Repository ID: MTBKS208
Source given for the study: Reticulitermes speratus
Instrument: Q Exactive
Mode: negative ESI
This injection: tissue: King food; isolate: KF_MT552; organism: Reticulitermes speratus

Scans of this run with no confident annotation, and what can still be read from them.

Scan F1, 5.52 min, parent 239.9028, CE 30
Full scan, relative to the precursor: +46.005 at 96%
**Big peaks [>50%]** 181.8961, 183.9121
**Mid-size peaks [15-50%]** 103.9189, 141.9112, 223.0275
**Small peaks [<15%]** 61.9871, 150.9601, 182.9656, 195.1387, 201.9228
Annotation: Reads as inorganic or metal-containing ion.

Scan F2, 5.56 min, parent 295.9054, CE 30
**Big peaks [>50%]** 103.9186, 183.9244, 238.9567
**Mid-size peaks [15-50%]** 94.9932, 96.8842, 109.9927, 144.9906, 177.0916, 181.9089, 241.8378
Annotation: Reads as inorganic or metal-containing ion.

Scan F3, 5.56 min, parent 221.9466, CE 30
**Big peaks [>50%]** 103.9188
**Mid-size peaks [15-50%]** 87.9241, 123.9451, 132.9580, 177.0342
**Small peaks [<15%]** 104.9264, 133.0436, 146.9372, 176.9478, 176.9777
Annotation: Reads as inorganic or metal-containing ion.
